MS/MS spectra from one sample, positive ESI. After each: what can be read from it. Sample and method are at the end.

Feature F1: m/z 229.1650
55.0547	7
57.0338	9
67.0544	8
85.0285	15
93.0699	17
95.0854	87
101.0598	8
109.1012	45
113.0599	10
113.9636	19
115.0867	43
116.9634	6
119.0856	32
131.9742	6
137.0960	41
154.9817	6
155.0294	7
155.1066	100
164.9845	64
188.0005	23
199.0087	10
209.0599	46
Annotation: Composition C10H21N4O2+; not identified further. This scan alone may not settle the call. RT 278 s.
Peak formulas, by exact mass: 55.0547 = C4H7+; 57.0338 = C3H5O+; 67.0544 = C5H7+; 85.0285 = C4H5O2+; 93.0699 = C7H9+; 95.0854 = C7H11+; 101.0598 = C5H9O2+; 109.1012 = C8H13+; 113.0599 = C6H9O2+; 115.0867 = C5H11N2O+
Chance of each structure for C5H10N2O [2M+H]+: 15% N-Nitrosopiperidine (NPIP), O=NN1CCCCC1; 6% 1,3-Dimethyl-2-imidazolidinone, CN1CCN(C)C1=O; 79% not listed

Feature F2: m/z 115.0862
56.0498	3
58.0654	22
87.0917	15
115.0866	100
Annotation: [M+H]+ of C5H10N2O; best candidate, uncertain: 1,3-Dimethyl-2-imidazolidinone, CN1CCN(C)C1=O. RT 273 s.
Peak formulas, by exact mass: 56.0498 = C3H6N+; 58.0654 = C3H8N+; 87.0917 = C4H11N2+; 115.0866 = precursor
Chance of each structure for C5H10N2O [M+H]+: 68% 1,3-Dimethyl-2-imidazolidinone, CN1CCN(C)C1=O; 7% 1-methylpiperazin-2-one, CN1CCNCC1=O; 25% not listed

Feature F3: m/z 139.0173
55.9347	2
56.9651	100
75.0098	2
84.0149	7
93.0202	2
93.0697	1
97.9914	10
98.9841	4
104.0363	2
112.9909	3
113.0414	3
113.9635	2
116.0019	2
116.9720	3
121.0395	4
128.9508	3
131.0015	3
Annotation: Likely calcium adduct ion: CaC4H7N2O+. RT 277 s.

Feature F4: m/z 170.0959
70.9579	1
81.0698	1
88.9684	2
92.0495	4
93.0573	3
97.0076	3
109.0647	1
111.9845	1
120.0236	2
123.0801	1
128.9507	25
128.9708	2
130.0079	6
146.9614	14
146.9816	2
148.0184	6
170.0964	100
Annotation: Ion formula probably C12H12N+. RT 277 s.

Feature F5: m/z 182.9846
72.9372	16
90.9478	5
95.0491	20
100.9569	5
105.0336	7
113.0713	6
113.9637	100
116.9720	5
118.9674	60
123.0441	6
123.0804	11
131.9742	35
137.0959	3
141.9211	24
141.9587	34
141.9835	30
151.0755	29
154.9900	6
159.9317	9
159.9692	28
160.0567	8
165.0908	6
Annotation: Reads as inorganic or metal-containing ion. RT 274 s.

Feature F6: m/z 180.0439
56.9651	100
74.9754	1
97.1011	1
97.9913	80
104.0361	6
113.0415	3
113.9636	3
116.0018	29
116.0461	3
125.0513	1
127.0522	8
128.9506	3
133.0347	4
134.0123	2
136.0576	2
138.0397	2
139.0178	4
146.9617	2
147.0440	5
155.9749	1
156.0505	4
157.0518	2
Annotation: Likely calcium adduct ion: CaC6H10N3O+. RT 279 s.

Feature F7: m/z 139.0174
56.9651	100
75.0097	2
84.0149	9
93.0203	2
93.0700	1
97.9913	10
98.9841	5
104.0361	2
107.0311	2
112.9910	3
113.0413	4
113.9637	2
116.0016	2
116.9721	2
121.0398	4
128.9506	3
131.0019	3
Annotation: Likely calcium adduct ion: CaC4H7N2O+. RT 269 s.

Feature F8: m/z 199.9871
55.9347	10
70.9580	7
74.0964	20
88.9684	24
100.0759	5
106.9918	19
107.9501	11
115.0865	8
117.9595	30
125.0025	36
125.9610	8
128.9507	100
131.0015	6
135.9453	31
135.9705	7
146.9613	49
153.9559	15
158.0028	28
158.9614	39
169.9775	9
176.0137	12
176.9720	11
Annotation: Likely iron adduct ion: FeC5H8N2O3+. RT 276 s.

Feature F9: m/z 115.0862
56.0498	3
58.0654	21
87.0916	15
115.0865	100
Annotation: [M+H]+ of C5H10N2O; best candidate, uncertain: 1,3-Dimethyl-2-imidazolidinone, CN1CCN(C)C1=O. RT 278 s.
Peak formulas, by exact mass: 56.0498 = C3H6N+; 58.0654 = C3H8N+; 87.0916 = C4H11N2+; 115.0865 = precursor
Chance of each structure for C5H10N2O [M+H]+: 68% 1,3-Dimethyl-2-imidazolidinone, CN1CCN(C)C1=O; 7% 1-methylpiperazin-2-one, CN1CCNCC1=O; 25% not listed

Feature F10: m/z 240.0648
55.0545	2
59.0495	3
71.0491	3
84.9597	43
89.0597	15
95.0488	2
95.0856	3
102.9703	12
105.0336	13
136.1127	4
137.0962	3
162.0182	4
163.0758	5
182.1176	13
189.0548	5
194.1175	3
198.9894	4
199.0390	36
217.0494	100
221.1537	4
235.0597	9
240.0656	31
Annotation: Likely calcium adduct ion: CaC8H14N3O3+. RT 274 s.

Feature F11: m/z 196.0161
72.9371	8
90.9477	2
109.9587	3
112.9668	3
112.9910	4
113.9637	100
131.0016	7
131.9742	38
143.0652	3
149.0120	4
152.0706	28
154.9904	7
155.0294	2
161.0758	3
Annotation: Likely iron adduct ion: FeC6H10N3O+. RT 280 s.

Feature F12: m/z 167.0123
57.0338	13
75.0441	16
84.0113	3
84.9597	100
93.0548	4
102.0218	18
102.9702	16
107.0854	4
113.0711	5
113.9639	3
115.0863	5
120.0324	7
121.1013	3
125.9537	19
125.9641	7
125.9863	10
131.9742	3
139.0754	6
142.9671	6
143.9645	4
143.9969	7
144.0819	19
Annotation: Likely calcium adduct ion: CaC5H7N2O2+. RT 273 s.

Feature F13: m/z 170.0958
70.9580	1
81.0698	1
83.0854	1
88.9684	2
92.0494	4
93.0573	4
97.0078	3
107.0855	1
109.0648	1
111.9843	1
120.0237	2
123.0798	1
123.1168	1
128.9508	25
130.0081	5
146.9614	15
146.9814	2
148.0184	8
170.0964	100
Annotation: Ion formula probably C12H12N+. RT 272 s.

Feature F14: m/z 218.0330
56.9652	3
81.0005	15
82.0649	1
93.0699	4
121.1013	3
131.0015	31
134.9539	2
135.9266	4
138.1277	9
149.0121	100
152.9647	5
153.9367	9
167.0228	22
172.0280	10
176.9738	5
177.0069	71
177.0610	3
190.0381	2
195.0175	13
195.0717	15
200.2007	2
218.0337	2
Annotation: Reads as metal adduct ion. RT 274 s.

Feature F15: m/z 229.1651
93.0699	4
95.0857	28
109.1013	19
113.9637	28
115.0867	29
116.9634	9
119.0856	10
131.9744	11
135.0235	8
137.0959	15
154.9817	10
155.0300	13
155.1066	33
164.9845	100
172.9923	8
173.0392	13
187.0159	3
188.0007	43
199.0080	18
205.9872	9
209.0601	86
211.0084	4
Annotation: Composition C10H21N4O2+; not identified further. This scan alone may not settle the call. Much of the strong signal is not assigned to this ion. RT 272 s.

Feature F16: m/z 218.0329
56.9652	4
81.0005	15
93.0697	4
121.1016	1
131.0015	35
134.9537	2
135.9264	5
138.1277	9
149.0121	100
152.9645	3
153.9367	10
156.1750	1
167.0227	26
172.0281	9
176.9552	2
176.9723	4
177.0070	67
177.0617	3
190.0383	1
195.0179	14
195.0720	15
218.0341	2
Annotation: Reads as metal adduct ion. RT 280 s.

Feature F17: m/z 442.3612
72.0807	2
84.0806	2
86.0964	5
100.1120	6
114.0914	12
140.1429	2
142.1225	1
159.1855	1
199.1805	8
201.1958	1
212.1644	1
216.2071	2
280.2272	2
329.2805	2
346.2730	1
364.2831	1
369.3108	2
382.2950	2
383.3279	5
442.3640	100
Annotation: Likely formula C24H47N3O4 ([M+H]+, ion C24H48N3O4+). This scan alone may not settle the call. RT 272 s.
Peak formulas, by exact mass: 72.0807 = C4H10N+; 84.0806 = C5H10N+; 86.0964 = C5H12N+; 100.1120 = C6H14N+; 114.0914 = C6H12NO+; 140.1429 = C9H18N+; 142.1225 = C8H16NO+; 159.1855 = C9H23N2+; 199.1805 = C11H23N2O+; 201.1958 = C11H25N2O+; 212.1644 = C12H22NO2+; 216.2071 = C11H26N3O+; 280.2272 = C17H30NO2+; 329.2805 = C18H37N2O3+; 346.2730 = C22H36NO2+; 369.3108 = C21H41N2O3+; 382.2950 = C22H40NO4+; 442.3640 = precursor
Chance of each structure for C24H47N3O4 [M+H]+: 12% CC(=O)NCCCCNCCCCNC(=O)CCCCCCCCCCCCC(=O)O (in silico); 88% not listed

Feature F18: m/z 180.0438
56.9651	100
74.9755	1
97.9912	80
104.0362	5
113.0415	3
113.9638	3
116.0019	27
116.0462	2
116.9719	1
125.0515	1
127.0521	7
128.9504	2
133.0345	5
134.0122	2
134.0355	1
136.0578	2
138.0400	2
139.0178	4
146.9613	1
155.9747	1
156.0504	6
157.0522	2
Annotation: Likely calcium adduct ion: CaC6H10N3O+. RT 273 s.

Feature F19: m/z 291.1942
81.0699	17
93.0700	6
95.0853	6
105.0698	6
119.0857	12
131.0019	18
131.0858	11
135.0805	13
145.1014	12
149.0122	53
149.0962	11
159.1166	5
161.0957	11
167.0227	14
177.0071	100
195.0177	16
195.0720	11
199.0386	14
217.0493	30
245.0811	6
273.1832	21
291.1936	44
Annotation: Composition C18H27O3+; not identified further. This scan alone may not settle the call. Much of the strong signal is not assigned to this ion. RT 276 s.

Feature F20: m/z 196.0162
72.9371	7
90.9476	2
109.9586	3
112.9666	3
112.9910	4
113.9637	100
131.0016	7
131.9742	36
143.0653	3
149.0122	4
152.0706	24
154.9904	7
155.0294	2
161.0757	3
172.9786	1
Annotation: Likely iron adduct ion: FeC6H10N3O+. RT 273 s.

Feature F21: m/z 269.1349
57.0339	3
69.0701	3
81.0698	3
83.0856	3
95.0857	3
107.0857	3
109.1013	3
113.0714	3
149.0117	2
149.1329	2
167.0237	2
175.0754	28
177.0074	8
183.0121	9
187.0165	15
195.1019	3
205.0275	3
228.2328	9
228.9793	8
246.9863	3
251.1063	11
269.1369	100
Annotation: Ion formula probably C12H22NaO5+. This ion alone may not settle the call. RT 279 s.

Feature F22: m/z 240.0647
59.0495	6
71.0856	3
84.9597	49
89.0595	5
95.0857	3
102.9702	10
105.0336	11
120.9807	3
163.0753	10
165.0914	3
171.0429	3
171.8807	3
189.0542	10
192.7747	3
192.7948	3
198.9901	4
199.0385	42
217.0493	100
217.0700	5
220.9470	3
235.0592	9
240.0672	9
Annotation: Likely calcium adduct ion: CaC8H14N3O3+. RT 280 s.

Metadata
Source: Loxodonta africana
Mass spectrometer: Q Exactive
Preparation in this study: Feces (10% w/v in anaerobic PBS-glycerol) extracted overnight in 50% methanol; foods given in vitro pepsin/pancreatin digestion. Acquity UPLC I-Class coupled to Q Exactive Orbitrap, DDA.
Material: feces
Extract: 50% methanol
Method: LC-MS/MS, Q Exactive, DDA
Title: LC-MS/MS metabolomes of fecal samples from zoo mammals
